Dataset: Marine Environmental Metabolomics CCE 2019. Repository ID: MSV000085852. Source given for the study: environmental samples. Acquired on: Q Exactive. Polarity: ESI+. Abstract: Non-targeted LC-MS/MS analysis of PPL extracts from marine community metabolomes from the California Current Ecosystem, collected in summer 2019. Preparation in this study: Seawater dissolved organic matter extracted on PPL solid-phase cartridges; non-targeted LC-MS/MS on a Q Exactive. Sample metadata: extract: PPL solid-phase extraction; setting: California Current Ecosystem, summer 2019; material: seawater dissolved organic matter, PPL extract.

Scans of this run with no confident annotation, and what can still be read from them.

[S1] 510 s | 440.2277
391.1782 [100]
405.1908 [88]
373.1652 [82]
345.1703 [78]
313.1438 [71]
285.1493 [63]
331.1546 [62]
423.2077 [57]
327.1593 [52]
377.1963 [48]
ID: Likely formula C22H30O8 ([M+NH4]+, ion C22H34NO8+).

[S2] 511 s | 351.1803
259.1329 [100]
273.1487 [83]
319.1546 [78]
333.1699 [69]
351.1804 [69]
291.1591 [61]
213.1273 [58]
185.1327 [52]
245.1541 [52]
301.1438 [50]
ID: Likely formula C19H26O6 ([M+H]+, ion C19H27O6+).
Peak formulas, by exact mass: 185.1327 C14H17+; 213.1273 C15H17O+; 245.1541 C16H21O2+; 259.1329 C16H19O3+ (C3H8O3 lost); 273.1487 C17H21O3+ (C2H6O3 lost); 291.1591 C17H23O4+ (C2H4O2 lost); 301.1438 C18H21O4+ (CH6O2 lost); 319.1546 C18H23O5+ (CH4O lost); 333.1699 C19H25O5+ (H2O lost); 351.1804 C19H27O6+ (precursor)

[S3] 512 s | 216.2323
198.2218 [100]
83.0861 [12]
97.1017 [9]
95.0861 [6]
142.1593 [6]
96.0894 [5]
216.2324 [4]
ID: Tentatively the lipid SPB 13:0;O (C13H29NO, [M+H]+).
Peak formulas, by exact mass: 83.0861 C6H11+; 95.0861 C7H11+; 97.1017 C7H13+; 142.1593 C9H20N+ (C4H10O lost); 198.2218 C13H28N+ (H2O lost); 216.2324 C13H30NO+ (precursor)

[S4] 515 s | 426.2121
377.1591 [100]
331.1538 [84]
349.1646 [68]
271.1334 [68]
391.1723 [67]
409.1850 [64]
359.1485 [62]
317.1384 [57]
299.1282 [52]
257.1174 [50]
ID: Likely formula C21H28O8 ([M+NH4]+, ion C21H32NO8+).

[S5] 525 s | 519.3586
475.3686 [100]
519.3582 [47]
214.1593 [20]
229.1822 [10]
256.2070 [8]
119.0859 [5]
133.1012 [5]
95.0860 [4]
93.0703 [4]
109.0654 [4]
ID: Ion formula probably C33H47N2O3+.
Peak formulas, by exact mass: 93.0703 C7H9+; 95.0860 C7H11+; 109.0654 C7H9O+; 119.0859 C9H11+; 133.1012 C10H13+; 214.1593 C15H20N+; 256.2070 C18H26N+; 475.3686 C32H47N2O+ (CO2 lost); 519.3582 C33H47N2O3+ (precursor)

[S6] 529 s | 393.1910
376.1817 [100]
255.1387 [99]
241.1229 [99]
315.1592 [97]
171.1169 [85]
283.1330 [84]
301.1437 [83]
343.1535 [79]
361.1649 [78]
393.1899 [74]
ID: Likely formula C21H28O7 ([M+H]+, ion C21H29O7+).
Peak formulas, by exact mass: 171.1169 C13H15+; 241.1229 C16H17O2+; 255.1387 C17H19O2+; 283.1330 C18H19O3+; 301.1437 C18H21O4+ (C3H8O3 lost); 315.1592 C19H23O4+ (C2H6O3 lost); 361.1649 C20H25O6+ (CH4O lost); 393.1899 C21H29O7+ (precursor)

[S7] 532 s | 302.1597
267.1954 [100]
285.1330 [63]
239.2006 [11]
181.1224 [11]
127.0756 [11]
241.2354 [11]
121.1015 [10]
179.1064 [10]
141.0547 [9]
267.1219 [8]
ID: The ion is C14H24NO6+. A better scan would help confirm this. Much of the strong signal is not assigned to this ion.

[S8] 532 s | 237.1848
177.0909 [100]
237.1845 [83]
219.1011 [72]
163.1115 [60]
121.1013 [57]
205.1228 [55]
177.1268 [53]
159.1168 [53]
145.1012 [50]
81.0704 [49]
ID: Likely formula C15H24O2 ([M+H]+, ion C15H25O2+).
Peak formulas, by exact mass: 81.0704 C6H9+; 121.1013 C9H13+; 159.1168 C12H15+ (C3H10O2 lost); 163.1115 C11H15O+ (C4H10O lost); 237.1845 C15H25O2+ (precursor)
